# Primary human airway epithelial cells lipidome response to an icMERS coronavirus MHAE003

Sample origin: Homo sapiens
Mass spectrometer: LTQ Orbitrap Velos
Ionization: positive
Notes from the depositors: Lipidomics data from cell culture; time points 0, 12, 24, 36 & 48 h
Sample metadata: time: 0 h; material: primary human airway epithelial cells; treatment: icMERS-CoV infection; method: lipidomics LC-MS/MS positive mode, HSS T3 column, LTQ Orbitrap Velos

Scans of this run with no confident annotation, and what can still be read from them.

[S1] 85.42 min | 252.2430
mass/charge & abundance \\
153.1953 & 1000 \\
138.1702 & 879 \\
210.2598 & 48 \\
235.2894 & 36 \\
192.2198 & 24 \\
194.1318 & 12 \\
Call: Ion formula C15H30N3+; adduct and structure open. A better scan would help confirm this. Some main peaks are unassigned, so the spectrum may be mixed.

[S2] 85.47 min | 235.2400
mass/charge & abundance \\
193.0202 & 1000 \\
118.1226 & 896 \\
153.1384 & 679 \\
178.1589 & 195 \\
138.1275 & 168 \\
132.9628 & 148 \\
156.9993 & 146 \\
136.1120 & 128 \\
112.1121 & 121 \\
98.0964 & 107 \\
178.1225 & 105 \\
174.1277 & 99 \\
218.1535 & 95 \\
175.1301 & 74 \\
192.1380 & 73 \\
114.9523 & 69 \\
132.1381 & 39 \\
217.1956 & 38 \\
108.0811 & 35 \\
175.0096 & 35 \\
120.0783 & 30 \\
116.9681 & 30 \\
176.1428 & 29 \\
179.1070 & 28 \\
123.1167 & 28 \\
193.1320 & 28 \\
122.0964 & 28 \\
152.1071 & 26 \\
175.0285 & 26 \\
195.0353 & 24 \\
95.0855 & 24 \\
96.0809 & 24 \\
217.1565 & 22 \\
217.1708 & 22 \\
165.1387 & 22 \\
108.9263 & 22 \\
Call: The ion at 118.1226 would be the monomer if this is a proton-bound dimer.

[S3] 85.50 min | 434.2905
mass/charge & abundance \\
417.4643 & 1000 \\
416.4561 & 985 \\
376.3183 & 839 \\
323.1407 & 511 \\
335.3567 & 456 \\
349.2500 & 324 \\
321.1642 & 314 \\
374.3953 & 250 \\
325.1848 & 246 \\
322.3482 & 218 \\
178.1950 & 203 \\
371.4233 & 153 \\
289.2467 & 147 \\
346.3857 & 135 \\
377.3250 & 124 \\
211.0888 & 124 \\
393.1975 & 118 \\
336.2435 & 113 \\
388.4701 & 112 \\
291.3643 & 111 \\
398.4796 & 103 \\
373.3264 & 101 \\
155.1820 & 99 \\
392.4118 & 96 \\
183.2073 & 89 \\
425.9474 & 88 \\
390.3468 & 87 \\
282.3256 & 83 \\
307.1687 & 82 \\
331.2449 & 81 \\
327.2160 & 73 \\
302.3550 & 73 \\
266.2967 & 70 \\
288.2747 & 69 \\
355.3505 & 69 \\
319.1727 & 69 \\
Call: Best ion formula, uncertain: C25H40NO5+. A better scan would help confirm this. Some main peaks are unassigned, so the spectrum may be mixed.

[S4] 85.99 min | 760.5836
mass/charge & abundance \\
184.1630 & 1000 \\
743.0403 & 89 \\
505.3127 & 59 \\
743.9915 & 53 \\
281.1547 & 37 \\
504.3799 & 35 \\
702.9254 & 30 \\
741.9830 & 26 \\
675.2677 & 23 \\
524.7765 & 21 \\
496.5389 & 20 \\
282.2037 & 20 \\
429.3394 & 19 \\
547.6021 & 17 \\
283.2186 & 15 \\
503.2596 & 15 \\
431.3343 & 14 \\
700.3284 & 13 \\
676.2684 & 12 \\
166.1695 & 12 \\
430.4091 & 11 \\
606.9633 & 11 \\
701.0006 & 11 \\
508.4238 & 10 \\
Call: Best ion formula, uncertain: C42H83NO8P+. A better scan would help confirm this. Some main peaks are unassigned, so the spectrum may be mixed.

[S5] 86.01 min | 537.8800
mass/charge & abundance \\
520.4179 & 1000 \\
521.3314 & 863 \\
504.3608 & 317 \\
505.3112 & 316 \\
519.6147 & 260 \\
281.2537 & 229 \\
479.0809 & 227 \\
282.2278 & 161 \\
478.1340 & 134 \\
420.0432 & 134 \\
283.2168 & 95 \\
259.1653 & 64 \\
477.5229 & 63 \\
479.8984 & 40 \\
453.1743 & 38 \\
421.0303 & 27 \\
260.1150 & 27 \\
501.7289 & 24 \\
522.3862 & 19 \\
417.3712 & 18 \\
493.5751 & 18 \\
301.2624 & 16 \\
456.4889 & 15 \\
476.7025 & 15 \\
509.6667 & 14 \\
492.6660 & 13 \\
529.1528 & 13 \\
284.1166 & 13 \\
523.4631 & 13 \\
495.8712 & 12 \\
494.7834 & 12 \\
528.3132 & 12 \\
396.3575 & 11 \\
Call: Likely inorganic or metal-containing ion. A better scan would help confirm this.

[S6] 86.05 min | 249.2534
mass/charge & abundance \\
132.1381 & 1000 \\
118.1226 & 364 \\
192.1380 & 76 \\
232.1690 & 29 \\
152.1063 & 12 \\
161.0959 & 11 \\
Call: Small ions: 132.1381 C7H18NO+, 118.1226 C6H16NO+.

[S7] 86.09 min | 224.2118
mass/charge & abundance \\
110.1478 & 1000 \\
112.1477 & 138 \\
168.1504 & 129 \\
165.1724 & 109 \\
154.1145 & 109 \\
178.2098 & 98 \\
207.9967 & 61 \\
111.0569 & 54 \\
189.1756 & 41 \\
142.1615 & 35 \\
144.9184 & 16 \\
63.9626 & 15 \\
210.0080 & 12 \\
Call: Ion formula C13H26N3+; adduct and structure open. A better scan would help confirm this. Some main peaks are unassigned, so the spectrum may be mixed.

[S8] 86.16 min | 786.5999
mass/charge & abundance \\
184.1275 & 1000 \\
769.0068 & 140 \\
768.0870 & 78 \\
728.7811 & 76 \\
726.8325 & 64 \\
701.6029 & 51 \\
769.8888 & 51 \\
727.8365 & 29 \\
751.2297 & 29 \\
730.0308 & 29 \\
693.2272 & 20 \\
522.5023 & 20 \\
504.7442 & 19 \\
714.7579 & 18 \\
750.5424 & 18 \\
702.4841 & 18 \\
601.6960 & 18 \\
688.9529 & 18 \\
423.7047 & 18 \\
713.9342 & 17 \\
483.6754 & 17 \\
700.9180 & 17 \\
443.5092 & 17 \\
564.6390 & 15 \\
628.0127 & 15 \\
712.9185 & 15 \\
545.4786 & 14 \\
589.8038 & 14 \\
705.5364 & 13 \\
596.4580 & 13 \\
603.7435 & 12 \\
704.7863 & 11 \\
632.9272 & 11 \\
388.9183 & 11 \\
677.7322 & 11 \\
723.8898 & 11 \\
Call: Best ion formula, uncertain: C44H85NO8P+. Some main peaks are unassigned, so the spectrum may be mixed.

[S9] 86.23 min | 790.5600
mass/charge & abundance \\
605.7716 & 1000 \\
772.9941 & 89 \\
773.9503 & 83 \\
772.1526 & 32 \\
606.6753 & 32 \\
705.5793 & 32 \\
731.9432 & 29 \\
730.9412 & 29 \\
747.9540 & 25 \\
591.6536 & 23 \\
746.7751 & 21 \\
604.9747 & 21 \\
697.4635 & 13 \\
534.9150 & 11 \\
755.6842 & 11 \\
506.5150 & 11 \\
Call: Ion formula C42H81NO10P+; adduct and structure open. A better scan would help confirm this. Some main peaks are unassigned, so the spectrum may be mixed.

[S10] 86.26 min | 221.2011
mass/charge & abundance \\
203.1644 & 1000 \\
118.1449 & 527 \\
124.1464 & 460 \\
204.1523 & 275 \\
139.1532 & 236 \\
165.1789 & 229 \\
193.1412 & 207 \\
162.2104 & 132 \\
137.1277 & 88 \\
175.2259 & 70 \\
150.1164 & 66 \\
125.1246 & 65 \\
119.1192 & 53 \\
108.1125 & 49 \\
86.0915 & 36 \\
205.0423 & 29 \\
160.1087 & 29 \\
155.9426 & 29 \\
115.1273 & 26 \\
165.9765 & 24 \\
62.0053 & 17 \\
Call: Ion formula C14H25N2+; adduct and structure open. Another ion of the same compound would help confirm this. Some main peaks are unassigned, so the spectrum may be mixed.

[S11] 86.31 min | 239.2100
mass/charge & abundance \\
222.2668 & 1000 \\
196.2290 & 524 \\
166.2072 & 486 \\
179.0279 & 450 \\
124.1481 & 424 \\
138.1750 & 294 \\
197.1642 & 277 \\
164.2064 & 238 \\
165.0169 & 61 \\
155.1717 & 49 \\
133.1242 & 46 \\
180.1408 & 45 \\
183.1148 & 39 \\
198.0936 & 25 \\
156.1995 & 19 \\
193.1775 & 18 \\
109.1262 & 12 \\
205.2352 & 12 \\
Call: Ion formula C14H27N2O+; adduct and structure open. A better scan would help confirm this. Some main peaks are unassigned, so the spectrum may be mixed.

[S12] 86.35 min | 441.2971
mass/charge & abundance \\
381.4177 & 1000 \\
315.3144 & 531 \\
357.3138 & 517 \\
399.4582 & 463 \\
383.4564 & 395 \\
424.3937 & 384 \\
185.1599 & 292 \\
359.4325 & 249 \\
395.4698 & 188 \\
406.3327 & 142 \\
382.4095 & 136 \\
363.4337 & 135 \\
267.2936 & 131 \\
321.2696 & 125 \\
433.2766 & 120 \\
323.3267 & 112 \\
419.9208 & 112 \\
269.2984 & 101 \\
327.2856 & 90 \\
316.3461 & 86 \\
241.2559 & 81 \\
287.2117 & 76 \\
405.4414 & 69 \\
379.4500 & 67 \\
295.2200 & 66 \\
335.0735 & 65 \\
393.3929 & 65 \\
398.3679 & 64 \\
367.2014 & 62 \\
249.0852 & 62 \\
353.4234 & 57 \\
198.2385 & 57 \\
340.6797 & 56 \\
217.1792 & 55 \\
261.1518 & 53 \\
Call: Best ion formula, uncertain: C26H42NaO4+. Another ion of the same compound would help confirm this.

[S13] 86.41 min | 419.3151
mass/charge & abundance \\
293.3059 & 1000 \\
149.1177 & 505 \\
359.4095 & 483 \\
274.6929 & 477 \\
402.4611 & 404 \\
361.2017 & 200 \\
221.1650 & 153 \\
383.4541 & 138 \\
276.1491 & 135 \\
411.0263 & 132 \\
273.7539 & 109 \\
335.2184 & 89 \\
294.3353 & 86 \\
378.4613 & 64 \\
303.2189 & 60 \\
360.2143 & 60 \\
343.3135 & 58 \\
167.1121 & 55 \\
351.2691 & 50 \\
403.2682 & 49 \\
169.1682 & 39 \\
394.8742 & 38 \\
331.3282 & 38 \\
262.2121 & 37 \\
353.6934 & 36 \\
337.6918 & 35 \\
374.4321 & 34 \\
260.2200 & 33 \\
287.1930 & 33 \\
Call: Best ion formula, uncertain: C26H43O4+. A better scan would help confirm this. Some main peaks are unassigned, so the spectrum may be mixed.

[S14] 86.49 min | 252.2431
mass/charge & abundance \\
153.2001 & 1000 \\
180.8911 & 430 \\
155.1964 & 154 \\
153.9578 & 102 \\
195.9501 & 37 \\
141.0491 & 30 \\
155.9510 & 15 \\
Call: Ion formula C15H30N3+; adduct and structure open. A better scan would help confirm this. Some main peaks are unassigned, so the spectrum may be mixed.

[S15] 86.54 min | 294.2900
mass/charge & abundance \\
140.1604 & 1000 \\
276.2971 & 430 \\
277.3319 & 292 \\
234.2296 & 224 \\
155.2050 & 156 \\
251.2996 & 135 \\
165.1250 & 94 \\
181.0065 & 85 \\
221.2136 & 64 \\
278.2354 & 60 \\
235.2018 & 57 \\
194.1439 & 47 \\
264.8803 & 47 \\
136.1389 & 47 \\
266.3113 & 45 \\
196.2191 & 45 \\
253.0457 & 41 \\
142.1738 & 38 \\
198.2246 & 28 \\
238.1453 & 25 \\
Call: Ion formula C18H36N3+; adduct and structure open. A better scan would help confirm this. Some main peaks are unassigned, so the spectrum may be mixed.

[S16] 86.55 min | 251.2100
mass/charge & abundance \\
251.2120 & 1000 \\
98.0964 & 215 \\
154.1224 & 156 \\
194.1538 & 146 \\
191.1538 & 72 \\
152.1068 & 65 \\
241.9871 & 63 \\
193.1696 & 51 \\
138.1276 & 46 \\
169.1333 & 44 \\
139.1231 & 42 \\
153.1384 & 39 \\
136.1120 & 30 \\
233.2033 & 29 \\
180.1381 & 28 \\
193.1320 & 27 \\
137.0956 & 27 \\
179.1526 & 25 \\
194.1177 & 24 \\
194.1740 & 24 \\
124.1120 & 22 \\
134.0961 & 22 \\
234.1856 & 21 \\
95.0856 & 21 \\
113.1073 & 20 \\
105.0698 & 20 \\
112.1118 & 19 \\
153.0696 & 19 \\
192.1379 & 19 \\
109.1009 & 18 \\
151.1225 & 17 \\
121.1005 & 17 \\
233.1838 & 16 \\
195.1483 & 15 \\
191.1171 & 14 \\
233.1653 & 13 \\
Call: Tentative formulas, best first: C15H27N2O+, score 0.81. Top candidate: [M+H]+ of C15H26N2O. If C15H27N2O+: main product ions: 234.1856 C15H24NO+, 195.1483 C11H19N2O+, 194.1538 C12H20NO+, 193.1696 C12H21N2+, 192.1379 C12H18NO+, 191.1538 C12H19N2+, 180.1381 C11H18NO+, 169.1333 C9H17N2O+, 154.1224 C9H16NO+, 153.1384 C9H17N2+, 152.1068 C9H14NO+, 151.1225 C9H15N2+, 139.1231 C8H15N2+, 138.1276 C9H16N+, 137.0956 C9H13O+, 136.1120 C9H14N+, 134.0961 C9H12N+, 124.1120 C8H14N+, 121.1005 C9H13+, 113.1073 C6H13N2+, 112.1118 C7H14N+, 109.1009 C8H13+, 105.0698 C8H9+, 98.0964 C6H12N+, 95.0856 C7H11+.
